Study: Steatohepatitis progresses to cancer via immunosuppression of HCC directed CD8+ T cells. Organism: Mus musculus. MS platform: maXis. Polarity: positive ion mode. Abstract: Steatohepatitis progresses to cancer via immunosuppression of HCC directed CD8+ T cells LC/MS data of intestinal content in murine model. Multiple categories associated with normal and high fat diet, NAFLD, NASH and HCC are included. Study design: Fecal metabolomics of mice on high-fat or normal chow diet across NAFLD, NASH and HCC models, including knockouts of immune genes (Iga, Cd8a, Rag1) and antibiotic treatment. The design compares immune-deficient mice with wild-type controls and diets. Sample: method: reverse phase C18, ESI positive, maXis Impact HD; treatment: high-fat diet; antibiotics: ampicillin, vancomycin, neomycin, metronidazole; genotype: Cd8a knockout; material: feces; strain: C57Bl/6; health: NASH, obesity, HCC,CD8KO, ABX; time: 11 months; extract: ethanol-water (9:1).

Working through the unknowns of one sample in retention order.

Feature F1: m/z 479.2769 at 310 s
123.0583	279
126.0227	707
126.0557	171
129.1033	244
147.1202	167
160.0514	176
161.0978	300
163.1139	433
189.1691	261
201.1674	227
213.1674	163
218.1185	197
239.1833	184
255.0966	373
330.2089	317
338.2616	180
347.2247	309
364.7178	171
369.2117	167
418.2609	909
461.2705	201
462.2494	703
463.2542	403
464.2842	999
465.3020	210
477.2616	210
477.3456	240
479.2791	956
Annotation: Ion formula probably C25H39N2O7+. A better scan would help confirm this.
Assigned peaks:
  m/z 479.2791 C25H39N2O7+ (precursor)
  m/z 462.2494 C25H36NO7+ (loss of NH3)
  m/z 418.2609 C24H36NO5+ (loss of CH3NO2)
  m/z 255.0966 C11H15N2O5+
  m/z 218.1185 C13H16NO2+
  m/z 161.0978 C11H13O+
  m/z 129.1033 C6H13N2O+
  m/z 126.0557 C6H8NO2+

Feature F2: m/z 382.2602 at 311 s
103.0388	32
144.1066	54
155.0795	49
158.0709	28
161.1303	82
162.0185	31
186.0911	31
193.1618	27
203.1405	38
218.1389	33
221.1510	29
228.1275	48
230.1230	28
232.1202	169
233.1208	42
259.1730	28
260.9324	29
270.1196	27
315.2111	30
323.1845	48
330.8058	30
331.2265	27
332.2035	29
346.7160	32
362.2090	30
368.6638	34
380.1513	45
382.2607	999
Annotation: Ion formula probably C21H36NO5+. A better scan would help confirm this.

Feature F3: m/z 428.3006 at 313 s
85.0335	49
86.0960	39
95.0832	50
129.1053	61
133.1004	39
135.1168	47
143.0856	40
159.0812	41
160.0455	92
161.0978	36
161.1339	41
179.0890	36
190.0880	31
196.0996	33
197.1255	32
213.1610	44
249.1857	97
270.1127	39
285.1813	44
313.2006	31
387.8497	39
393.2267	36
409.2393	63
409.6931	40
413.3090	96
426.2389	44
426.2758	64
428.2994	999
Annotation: Ion formula probably C23H42NO6+. A better scan would help confirm this.

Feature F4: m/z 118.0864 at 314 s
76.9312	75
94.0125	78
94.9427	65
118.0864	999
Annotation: Ion formula probably C5H12NO2+.

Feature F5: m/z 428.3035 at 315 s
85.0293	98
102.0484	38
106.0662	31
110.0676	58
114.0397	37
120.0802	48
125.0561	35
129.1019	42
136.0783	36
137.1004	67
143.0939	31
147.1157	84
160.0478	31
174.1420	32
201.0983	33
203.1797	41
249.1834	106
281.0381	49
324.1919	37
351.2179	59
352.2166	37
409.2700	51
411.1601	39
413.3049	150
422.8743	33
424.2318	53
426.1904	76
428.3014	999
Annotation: Ion formula probably C23H42NO6+. A better scan would help confirm this.

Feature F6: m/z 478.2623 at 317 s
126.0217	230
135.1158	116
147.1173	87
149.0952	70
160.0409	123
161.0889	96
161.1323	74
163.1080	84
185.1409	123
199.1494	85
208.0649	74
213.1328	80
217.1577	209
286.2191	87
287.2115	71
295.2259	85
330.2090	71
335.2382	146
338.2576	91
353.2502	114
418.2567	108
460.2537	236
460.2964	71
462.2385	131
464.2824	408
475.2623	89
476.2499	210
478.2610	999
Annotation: Ion formula probably C26H40NO5S+. Likely class: Steroids and steroid derivatives.
Assigned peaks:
  m/z 478.2610 C26H40NO5S+ (precursor)
  m/z 460.2537 C26H38NO4S+ (loss of H2O)
  m/z 418.2567 C24H36NO5+ (loss of C2H4S)
  m/z 295.2259 C18H31O3+ (loss of C8H9NO2S)
  m/z 217.1577 C15H21O+
  m/z 213.1328 C12H21OS+
  m/z 208.0649 C7H14NO4S+
  m/z 161.1323 C12H17+
  m/z 149.0952 C10H13O+
  m/z 147.1173 C11H15+
  m/z 135.1158 C10H15+
  m/z 126.0217 C2H8NO3S+

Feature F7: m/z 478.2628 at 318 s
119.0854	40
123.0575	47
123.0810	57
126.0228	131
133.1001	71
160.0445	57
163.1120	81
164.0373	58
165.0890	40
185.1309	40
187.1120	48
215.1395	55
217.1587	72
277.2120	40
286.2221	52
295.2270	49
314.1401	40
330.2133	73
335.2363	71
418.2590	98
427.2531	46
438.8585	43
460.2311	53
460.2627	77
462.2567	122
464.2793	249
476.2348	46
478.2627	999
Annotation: Composition C26H40NO5S+; not identified further. A better scan would help confirm this.
Assigned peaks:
  m/z 478.2627 C26H40NO5S+ (precursor)
  m/z 335.2363 C24H31O+ (loss of C2H9NO4S)
  m/z 295.2270 C18H31O3+ (loss of C8H9NO2S)
  m/z 286.2221 C16H32NOS+ (loss of C10H8O4)
  m/z 217.1587 C15H21O+
  m/z 187.1120 C13H15O+
  m/z 185.1309 C14H17+
  m/z 164.0373 C5H10NO3S+
  m/z 163.1120 C11H15O+
  m/z 133.1001 C10H13+
  m/z 126.0228 C2H8NO3S+
  m/z 123.0810 C8H11O+
  m/z 119.0854 C9H11+

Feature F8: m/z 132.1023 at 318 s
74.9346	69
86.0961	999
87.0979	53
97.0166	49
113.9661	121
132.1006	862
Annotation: Tentatively Leucine, CC(C)CC(N)C(=O)O or a related isomer (C6H13NO2, [M+H]+). Likely class: Carboxylic acids and derivatives.
Assigned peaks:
  m/z 132.1006 C6H14NO2+ (precursor)
  m/z 86.0961 C5H12N+ (loss of CH2O2)
Possible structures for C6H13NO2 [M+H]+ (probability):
  Leucine, CC(C)CC(N)C(=O)O, p=0.61
  Isoleucine, CCC(C)C(N)C(=O)O, p=0.07
  something else, p=0.32

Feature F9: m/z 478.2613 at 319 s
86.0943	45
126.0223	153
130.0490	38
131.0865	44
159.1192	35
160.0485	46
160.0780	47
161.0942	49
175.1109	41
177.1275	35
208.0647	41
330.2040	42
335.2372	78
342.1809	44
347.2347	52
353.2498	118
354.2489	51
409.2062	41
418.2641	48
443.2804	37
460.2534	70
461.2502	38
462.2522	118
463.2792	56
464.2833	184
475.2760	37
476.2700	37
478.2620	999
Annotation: Composition C26H40NO5S+; not identified further. A better scan would help confirm this.
Assigned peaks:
  m/z 478.2620 C26H40NO5S+ (precursor)
  m/z 460.2534 C26H38NO4S+ (loss of H2O)
  m/z 409.2062 C22H33O5S+ (loss of C4H7N)
  m/z 354.2489 C20H36NO2S+ (loss of C6H4O3)
  m/z 347.2347 C25H31O+ (loss of CH9NO4S)
  m/z 330.2040 C20H28NO3+ (loss of C6H12O2S)
  m/z 208.0647 C7H14NO4S+
  m/z 177.1275 C12H17O+
  m/z 175.1109 C12H15O+
  m/z 161.0942 C11H13O+
  m/z 160.0780 C7H14NOS+
  m/z 159.1192 C9H19S+
  m/z 131.0865 C10H11+
  m/z 130.0490 C5H8NO3+
  m/z 126.0223 C2H8NO3S+

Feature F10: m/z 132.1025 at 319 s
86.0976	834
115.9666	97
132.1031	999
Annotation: Likely formula C6H13NO2 ([M+H]+, ion C6H14NO2+). Likely class: Carboxylic acids and derivatives. A better scan would help confirm this.
Assigned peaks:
  m/z 132.1031 C6H14NO2+ (precursor)
  m/z 86.0976 C5H12N+ (loss of CH2O2)
Possible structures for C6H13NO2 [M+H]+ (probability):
  Isoleucine, CCC(C)C(N)C(=O)O, p=0.30
  Leucine, CC(C)CC(N)C(=O)O, p=0.04
  something else, p=0.66

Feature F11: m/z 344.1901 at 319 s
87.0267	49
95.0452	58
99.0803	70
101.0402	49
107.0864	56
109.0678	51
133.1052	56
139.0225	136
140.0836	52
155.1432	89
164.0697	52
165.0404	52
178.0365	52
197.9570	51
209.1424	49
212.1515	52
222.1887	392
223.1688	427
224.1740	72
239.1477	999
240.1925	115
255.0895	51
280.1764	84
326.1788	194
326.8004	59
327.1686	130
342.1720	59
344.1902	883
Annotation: Likely formula C17H29NO4S ([M+H]+, ion C17H30NO4S+). A better scan would help confirm this.
Assigned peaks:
  m/z 344.1902 C17H30NO4S+ (precursor)
  m/z 326.1788 C17H28NO3S+ (loss of H2O)
  m/z 239.1477 C14H23OS+ (loss of C3H7NO3)
  m/z 223.1688 C14H23O2+ (loss of C3H7NO2S)
  m/z 164.0697 C9H10NO2+ (loss of C8H20O2S)
  m/z 155.1432 C10H19O+ (loss of C7H11NO3S)
  m/z 139.0225 C7H7OS+
  m/z 133.1052 C7H17S+
  m/z 107.0864 C8H11+
  m/z 99.0803 C6H11O+
  m/z 87.0267 C4H7S+

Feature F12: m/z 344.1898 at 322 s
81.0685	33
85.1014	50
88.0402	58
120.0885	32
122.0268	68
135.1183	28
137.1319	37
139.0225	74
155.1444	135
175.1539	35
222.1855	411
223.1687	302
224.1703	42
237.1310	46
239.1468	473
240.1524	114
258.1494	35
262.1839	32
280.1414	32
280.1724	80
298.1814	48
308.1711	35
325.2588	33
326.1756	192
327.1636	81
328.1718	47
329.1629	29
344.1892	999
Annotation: Likely formula C17H29NO4S ([M+H]+, ion C17H30NO4S+).
Assigned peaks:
  m/z 344.1892 C17H30NO4S+ (precursor)
  m/z 327.1636 C17H27O4S+ (loss of NH3)
  m/z 326.1756 C17H28NO3S+ (loss of H2O)
  m/z 308.1711 C17H26NO2S+ (loss of 2 H2O)
  m/z 298.1814 C16H28NO2S+ (loss of CH2O2)
  m/z 280.1724 C16H26NOS+ (loss of CH2O2 + H2O)
  m/z 262.1839 C13H28NO2S+ (loss of C4H2O2)
  m/z 239.1468 C14H23OS+ (loss of C3H7NO3)
  m/z 237.1310 C14H21OS+ (loss of C3H9NO3)
  m/z 223.1687 C14H23O2+ (loss of C3H7NO2S)
  m/z 222.1855 C14H24NO+ (loss of C3H6O3S)
  m/z 155.1444 C10H19O+ (loss of C7H11NO3S)
  m/z 139.0225 C7H7OS+
  m/z 137.1319 C10H17+
  m/z 135.1183 C10H15+
  m/z 122.0268 C3H8NO2S+
  m/z 88.0402 C3H6NO2+
  m/z 85.1014 C6H13+
  m/z 81.0685 C6H9+

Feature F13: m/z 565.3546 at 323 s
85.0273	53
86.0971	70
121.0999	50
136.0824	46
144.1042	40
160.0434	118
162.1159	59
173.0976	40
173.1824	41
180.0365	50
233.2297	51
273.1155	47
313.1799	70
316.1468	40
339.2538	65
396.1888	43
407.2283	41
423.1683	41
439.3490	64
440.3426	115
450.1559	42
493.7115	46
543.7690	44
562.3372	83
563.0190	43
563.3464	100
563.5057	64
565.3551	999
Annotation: Likely formula C27H52N2O8S ([M+H]+, ion C27H53N2O8S+). A better scan would help confirm this.
Assigned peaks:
  m/z 565.3551 C27H53N2O8S+ (precursor)
  m/z 439.3490 C25H47N2O4+ (loss of C2H6O4S)
  m/z 339.2538 C20H35O4+
  m/z 273.1155 C13H21O4S+
  m/z 160.0434 C6H10NO2S+
  m/z 121.0999 C9H13+
  m/z 86.0971 C5H12N+
  m/z 85.0273 C4H5O2+
Possible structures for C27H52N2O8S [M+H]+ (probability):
  C[N+](C)(C)CC(CC(=O)[O-])OC(=O)CCCCCCCCCCCCCCCCC(=O)NCCS(=O)(=O)O (in silico), p=0.18
  something else, p=0.82

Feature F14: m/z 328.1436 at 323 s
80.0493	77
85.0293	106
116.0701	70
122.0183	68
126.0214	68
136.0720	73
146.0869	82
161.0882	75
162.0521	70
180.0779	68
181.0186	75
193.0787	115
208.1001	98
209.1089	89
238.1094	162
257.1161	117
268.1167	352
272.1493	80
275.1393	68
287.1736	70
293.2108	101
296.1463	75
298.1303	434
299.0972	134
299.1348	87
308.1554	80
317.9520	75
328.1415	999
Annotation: Low-mass fragments fit 116.0701 C5H10NO2+, 85.0293 C4H5O2+. Formula: undetermined. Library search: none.

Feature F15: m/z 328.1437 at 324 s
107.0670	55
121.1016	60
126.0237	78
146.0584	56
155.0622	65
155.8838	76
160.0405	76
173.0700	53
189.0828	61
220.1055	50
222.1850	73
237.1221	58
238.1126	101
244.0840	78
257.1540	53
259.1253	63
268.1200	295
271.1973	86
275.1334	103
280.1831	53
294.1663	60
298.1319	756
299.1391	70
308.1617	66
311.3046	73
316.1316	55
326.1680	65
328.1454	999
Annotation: Losses from the precursor: CH2O to 298.1319, C2H4O2 to 268.1200. Low-mass fragments fit 121.1016 C9H13+. Formula: undetermined. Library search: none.

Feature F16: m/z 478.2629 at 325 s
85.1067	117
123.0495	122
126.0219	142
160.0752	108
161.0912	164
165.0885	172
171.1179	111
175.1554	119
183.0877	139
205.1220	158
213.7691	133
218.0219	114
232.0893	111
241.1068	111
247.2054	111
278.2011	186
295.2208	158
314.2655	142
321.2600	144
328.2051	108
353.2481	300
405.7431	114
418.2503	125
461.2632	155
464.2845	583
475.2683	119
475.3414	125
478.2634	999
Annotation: Composition C26H40NO5S+; not identified further. A better scan would help confirm this.
Assigned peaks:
  m/z 478.2634 C26H40NO5S+ (precursor)
  m/z 328.2051 C24H26N+ (loss of C2H14O5S)
  m/z 314.2655 C18H36NO3+ (loss of C8H4O2S)
  m/z 247.2054 C17H27O+
  m/z 205.1220 C13H17O2+
  m/z 171.1179 C13H15+
  m/z 160.0752 C10H10NO+
  m/z 126.0219 C2H8NO3S+

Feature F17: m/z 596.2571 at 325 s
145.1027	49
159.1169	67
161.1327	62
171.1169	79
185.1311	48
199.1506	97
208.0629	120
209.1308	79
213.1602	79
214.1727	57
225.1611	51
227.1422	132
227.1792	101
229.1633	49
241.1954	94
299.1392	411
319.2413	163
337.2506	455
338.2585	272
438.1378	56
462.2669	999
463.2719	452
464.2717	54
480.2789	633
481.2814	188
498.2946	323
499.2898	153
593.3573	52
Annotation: Tentatively 3-Sulfocholyltaurine, CC(CCC(=O)NCCS(=O)(=O)O)C1CCC2C3C(O)CC4CC(OS(=O)(=O)O)CCC4(C)C3CC(O)C12C or a related isomer (C26H45NO10S2, [M+H]+). Likely class: Steroids and steroid derivatives.
Assigned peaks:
  m/z 499.2898 C26H43O9+ (loss of H3NOS2)
  m/z 337.2506 C24H33O+
  m/z 319.2413 C24H31+
  m/z 241.1954 C18H25+
  m/z 229.1633 C13H25OS+
  m/z 227.1792 C17H23+
  m/z 227.1422 C16H19O+
  m/z 209.1308 C16H17+
  m/z 208.0629 C7H14NO4S+
  m/z 199.1506 C12H23S+
  m/z 185.1311 C14H17+
  m/z 171.1169 C13H15+
  m/z 161.1327 C12H17+
  m/z 159.1169 C12H15+
  m/z 145.1027 C11H13+
Possible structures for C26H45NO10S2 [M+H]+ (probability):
  3-Sulfocholyltaurine, CC(CCC(=O)NCCS(=O)(=O)O)C1CCC2C3C(O)CC4CC(OS(=O)(=O)O)CCC4(C)C3CC(O)C12C, p=0.32
  CC(CCC(=O)NCCS(=O)(=O)O)C1CCC2C3C(OS(=O)(=O)O)CC4CC(O)CCC4(C)C3CC(O)C12C, p=0.07
  CC(CCC(=O)NCCS(=O)(=O)O)C1CCC2C3C(OS(=O)(=O)O)C(O)C4CC(O)CCC4(C)C3CCC12C, p=0.03
  something else, p=0.58

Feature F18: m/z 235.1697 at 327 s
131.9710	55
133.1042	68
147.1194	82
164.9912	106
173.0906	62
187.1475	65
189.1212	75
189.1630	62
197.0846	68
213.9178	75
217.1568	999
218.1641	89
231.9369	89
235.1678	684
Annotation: Likely formula C15H22O2 ([M+H]+, ion C15H23O2+).
Assigned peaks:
  m/z 235.1678 C15H23O2+ (precursor)
  m/z 217.1568 C15H21O+ (loss of H2O)
  m/z 189.1630 C14H21+ (loss of CH2O2)
  m/z 187.1475 C14H19+ (loss of CH4O2)

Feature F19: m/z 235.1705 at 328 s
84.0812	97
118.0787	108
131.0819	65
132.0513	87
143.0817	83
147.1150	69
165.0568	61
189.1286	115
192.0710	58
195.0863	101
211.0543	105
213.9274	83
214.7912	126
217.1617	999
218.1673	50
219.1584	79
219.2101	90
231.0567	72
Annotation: Losses from the precursor: C2H6O to 189.1286. Low-mass fragments fit 84.0812 C5H10N+. Formula: undetermined. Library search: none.
